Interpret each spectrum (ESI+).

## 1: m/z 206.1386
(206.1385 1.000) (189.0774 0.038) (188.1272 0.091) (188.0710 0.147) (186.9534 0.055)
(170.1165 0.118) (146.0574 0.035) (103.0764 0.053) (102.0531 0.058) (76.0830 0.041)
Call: Composition C9H20NO4+; not identified further. This scan alone may not settle the call. (p = 0.96). Elutes at 90 s.
Annotated peaks: 206.1385 = C9H20NO4+ precursor; 188.1272 = C9H18NO3+; 170.1165 = C9H16NO2+; 103.0764 = C5H11O2+; 102.0531 = C4H8NO2+

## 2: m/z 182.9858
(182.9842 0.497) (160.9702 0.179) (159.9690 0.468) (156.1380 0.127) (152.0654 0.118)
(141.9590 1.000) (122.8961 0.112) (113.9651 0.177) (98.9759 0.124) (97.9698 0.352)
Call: Probably not a sample metabolite as such: iron adduct ion, FeC5H7N2O2+. (p = 0.70). Elutes at 67 s.

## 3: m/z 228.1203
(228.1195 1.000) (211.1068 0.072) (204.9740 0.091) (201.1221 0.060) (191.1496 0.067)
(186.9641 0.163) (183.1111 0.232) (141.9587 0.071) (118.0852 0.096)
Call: Composition C9H19NNaO4+; not identified further. Another ion of the same compound would help confirm this. Elutes at 81 s.

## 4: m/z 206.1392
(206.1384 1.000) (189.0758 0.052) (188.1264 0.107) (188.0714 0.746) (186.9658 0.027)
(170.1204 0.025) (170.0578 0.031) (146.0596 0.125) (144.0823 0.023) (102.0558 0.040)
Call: Composition C9H20NO4+; not identified further. Elutes at 77 s.

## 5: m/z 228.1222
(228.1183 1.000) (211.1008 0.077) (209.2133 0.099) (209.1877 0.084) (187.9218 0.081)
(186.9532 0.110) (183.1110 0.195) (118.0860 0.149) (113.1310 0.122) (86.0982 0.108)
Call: Composition C9H19NNaO4+; not identified further. Another ion of the same compound would help confirm this. Elutes at 85 s.

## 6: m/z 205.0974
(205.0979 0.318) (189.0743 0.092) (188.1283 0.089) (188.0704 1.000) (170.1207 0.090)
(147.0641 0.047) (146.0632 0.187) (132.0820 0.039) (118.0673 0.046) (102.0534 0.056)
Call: Likely Tryptophan, NC(Cc1c[nH]c2ccccc12)C(=O)O (C11H12N2O2, [M+H]+). Class: Indoles and derivatives. This scan alone may not settle the call. (p = 0.72). Elutes at 81 s.
Annotated peaks: 205.0979 = C11H13N2O2+ precursor; 188.0704 = C11H10NO2+; 102.0534 = C4H8NO2+
Structure candidates for C11H12N2O2 [M+H]+, most likely first: Tryptophan, NC(Cc1c[nH]c2ccccc12)C(=O)O, p=0.72; other, p=0.28

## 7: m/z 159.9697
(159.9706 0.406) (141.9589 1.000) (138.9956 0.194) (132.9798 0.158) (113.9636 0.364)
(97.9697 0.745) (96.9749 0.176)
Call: Best ion formula, uncertain: C4H2NO4S+. This scan alone may not settle the call. (p = 0.80). Elutes at 75 s.
Annotated peaks: 159.9706 = C4H2NO4S+ precursor; 141.9589 = C4NO3S+; 113.9636 = C3NO2S+; 97.9697 = C3NOS+

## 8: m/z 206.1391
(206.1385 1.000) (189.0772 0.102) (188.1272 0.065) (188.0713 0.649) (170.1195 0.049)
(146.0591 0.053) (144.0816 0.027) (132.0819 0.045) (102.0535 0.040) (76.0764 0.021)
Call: Best ion formula, uncertain: C9H20NO4+. Elutes at 76 s.

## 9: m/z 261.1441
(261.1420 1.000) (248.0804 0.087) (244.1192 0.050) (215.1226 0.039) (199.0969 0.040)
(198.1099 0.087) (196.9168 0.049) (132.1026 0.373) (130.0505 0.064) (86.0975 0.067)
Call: Tentatively 2-[[(4S)-4-amino-4-carboxybutanoyl]amino]hexanoic acid, CCCCC(NC(=O)CCC(N)C(=O)O)C(=O)O or a related isomer (C11H20N2O5, [M+H]+). (p = 0.52). Elutes at 96 s.
Annotated peaks: 261.1420 = C11H21N2O5+ precursor; 244.1192 = C11H18NO5+; 199.0969 = C10H15O4+; 198.1099 = C10H16NO3+; 132.1026 = C6H14NO2+; 130.0505 = C5H8NO3+; 86.0975 = C5H12N+

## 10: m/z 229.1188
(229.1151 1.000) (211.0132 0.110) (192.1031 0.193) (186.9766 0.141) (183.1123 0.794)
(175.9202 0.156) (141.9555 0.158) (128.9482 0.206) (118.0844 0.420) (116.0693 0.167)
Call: Tentatively Pyroglutamylvaline, CC(C)C(NC(=O)C1CCC(=O)N1)C(=O)O or a related isomer (C10H16N2O4, [M+H]+). Class: Carboxylic acids and derivatives. (p = 0.69). Elutes at 96 s.
Annotated peaks: 183.1123 = C9H15N2O2+; 118.0844 = C5H12NO2+; 116.0693 = C5H10NO2+
Structure candidates for C10H16N2O4 [M+H]+, most likely first: Pyroglutamylvaline, CC(C)C(NC(=O)C1CCC(=O)N1)C(=O)O, p=0.69; other, p=0.31

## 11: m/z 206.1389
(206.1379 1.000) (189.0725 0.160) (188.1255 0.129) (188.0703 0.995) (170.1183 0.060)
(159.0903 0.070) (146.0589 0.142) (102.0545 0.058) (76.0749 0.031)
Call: Best ion formula, uncertain: C9H20NO4+. Elutes at 80 s.

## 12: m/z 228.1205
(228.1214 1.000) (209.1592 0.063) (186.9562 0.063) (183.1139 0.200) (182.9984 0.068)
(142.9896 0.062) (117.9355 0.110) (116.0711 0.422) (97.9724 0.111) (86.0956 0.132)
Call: Composition C9H19NNaO4+; not identified further. Another ion of the same compound would help confirm this. Elutes at 82 s.

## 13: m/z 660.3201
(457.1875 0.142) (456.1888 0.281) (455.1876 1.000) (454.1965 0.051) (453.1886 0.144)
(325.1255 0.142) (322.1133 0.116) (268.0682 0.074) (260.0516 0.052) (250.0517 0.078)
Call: Candidate ion formulas, none certain: C31H50NO14+ 0.18. Elutes at 57 s.

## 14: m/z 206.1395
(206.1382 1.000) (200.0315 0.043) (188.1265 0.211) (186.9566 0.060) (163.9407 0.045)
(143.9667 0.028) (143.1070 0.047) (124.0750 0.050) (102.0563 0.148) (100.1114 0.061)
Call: Likely formula C9H19NO4 ([M+H]+, ion C9H20NO4+). (p = 0.85). Elutes at 96 s.
Annotated peaks: 206.1382 = C9H20NO4+ precursor; 188.1265 = C9H18NO3+; 143.1070 = C8H15O2+; 124.0750 = C7H10NO+; 102.0563 = C4H8NO2+; 100.1114 = C6H14N+
Structure candidates for C9H19NO4 [M+H]+, most likely first: Dexpanthenol, CC(C)(CO)C(O)C(=O)NCCCO, p=0.38; other, p=0.62

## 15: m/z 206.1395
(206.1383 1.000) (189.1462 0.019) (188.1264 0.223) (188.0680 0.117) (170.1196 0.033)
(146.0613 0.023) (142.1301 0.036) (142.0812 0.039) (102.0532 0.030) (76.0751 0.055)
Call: Likely Dexpanthenol, CC(C)(CO)C(O)C(=O)NCCCO (C9H19NO4, [M+H]+). This scan alone may not settle the call. (p = 0.74). Elutes at 90 s.
Annotated peaks: 206.1383 = C9H20NO4+ precursor; 188.1264 = C9H18NO3+; 102.0532 = C4H8NO2+ (*C(=O)NCCCO); 76.0751 = C3H10NO+
Structure candidates for C9H19NO4 [M+H]+, most likely first: Dexpanthenol, CC(C)(CO)C(O)C(=O)NCCCO, p=0.74; other, p=0.26

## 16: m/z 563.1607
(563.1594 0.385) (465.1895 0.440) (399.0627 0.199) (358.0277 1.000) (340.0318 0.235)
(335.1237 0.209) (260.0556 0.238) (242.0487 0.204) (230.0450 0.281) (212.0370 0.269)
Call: Candidate ion formulas, none certain: C22H32N2O13P+ 0.09. Elutes at 58 s.

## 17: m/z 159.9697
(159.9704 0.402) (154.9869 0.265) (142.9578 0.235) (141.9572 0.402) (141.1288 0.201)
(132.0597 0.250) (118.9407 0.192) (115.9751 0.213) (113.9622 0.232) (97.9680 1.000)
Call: Best ion formula, uncertain: C4H2NO4S+. This scan alone may not settle the call. Elutes at 87 s.

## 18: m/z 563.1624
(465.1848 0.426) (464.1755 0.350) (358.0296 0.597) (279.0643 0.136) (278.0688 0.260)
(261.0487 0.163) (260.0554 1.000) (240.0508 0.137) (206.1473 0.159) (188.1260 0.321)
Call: Candidate ion formulas, none certain: C22H32N2O13P+ 0.09. Mass differences fit H3PO4 to 465.1848. Elutes at 53 s.

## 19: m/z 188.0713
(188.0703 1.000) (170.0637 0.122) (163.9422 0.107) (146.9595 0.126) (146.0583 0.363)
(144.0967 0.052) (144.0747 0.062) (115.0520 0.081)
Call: Composition C11H10NO2+; not identified further. Elutes at 72 s.

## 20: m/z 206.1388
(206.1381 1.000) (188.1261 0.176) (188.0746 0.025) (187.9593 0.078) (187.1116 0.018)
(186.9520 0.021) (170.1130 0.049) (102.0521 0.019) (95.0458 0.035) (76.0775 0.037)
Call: Composition C9H20NO4+; not identified further. This scan alone may not settle the call. Elutes at 95 s.

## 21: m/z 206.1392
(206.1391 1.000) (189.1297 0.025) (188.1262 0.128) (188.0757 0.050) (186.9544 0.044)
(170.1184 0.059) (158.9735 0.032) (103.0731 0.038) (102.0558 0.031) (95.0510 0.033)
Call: Likely formula C9H19NO4 ([M+H]+, ion C9H20NO4+). Elutes at 93 s.

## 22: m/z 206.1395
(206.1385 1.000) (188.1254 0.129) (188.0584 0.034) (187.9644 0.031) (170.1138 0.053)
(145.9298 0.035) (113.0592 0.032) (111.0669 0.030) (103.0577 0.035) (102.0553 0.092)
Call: Likely formula C9H19NO4 ([M+H]+, ion C9H20NO4+). Elutes at 98 s.

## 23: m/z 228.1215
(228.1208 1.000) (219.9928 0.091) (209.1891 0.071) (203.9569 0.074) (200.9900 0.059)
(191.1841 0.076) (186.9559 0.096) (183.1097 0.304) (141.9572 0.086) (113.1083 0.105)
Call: Composition C9H19NNaO4+; not identified further. Another ion of the same compound would help confirm this. Elutes at 83 s.

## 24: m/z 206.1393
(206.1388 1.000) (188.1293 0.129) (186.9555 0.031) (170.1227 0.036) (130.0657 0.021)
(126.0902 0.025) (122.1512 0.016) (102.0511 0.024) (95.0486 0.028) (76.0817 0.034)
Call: Likely formula C9H19NO4 ([M+H]+, ion C9H20NO4+). (p = 0.88). Elutes at 97 s.
Annotated peaks: 206.1388 = C9H20NO4+ precursor; 188.1293 = C9H18NO3+; 126.0902 = C7H12NO+; 95.0486 = C6H7O+
Structure candidates for C9H19NO4 [M+H]+, most likely first: Dexpanthenol, CC(C)(CO)C(O)C(=O)NCCCO, p=0.18; other, p=0.82

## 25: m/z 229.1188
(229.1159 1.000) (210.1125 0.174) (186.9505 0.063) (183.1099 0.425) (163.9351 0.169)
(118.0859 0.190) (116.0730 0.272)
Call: Composition C10H17N2O4+; not identified further. This scan alone may not settle the call. Elutes at 91 s.

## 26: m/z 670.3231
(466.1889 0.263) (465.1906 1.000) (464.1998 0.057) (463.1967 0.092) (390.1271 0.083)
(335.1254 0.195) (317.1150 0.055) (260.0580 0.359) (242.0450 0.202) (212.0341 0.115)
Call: Candidate ion formulas, none certain: C36H48NO11+ 0.16. Elutes at 53 s.

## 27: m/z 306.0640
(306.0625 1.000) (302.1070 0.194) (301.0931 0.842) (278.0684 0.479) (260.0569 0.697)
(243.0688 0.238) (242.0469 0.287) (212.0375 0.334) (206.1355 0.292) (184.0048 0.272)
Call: Mass differences fit CO to 278.0684, CH2O2 to 260.0569, CH2O2 + H2O to 242.0469. Elutes at 65 s.

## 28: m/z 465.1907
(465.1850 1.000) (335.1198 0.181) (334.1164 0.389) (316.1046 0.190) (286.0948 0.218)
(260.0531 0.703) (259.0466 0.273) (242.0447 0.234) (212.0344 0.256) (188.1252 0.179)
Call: Candidate ion formulas, none certain: C21H30N4O6P+ 0.28. Elutes at 47 s.

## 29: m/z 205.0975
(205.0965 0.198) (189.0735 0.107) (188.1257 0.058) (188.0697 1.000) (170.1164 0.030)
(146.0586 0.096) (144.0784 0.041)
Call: Likely Tryptophan, NC(Cc1c[nH]c2ccccc12)C(=O)O (C11H12N2O2, [M+H]+). (p = 0.82). Elutes at 85 s.
Annotated peaks: 205.0965 = C11H13N2O2+ precursor; 188.0697 = C11H10NO2+; 146.0586 = C9H8NO+
Structure candidates for C11H12N2O2 [M+H]+, most likely first: Tryptophan, NC(Cc1c[nH]c2ccccc12)C(=O)O, p=0.82; other, p=0.18

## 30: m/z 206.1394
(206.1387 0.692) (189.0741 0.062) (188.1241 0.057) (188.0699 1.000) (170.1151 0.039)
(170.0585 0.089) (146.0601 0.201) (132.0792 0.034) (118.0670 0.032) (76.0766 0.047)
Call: Composition C9H20NO4+; not identified further. Much of the strong signal is not assigned to this ion. Elutes at 80 s.

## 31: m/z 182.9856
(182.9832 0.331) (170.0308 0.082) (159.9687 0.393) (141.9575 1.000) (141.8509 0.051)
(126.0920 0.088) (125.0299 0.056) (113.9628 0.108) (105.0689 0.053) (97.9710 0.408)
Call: Likely inorganic or metal-containing ion. (p = 0.80). Elutes at 68 s.

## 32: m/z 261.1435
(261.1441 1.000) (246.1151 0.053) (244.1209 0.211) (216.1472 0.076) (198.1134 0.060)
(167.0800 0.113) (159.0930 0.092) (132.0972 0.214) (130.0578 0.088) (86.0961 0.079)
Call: Composition C11H21N2O5+; not identified further. Elutes at 94 s.

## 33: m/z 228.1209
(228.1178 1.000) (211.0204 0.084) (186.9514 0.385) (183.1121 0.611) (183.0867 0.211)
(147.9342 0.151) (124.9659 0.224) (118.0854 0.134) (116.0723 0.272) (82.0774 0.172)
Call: Best ion formula, uncertain: C9H19NNaO4+. Another ion of the same compound would help confirm this. Elutes at 97 s.

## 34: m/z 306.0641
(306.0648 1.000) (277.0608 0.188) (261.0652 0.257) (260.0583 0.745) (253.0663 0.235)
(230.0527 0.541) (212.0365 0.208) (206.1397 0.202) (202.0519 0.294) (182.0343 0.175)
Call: Mass differences fit CH2O2 to 260.0583. Elutes at 63 s.

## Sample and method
Sample origin: Homo sapiens
Mass spectrometer: maXis
Preparation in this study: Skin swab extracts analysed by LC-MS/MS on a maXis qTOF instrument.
Material: skin swab extract
Data set: skin swabs
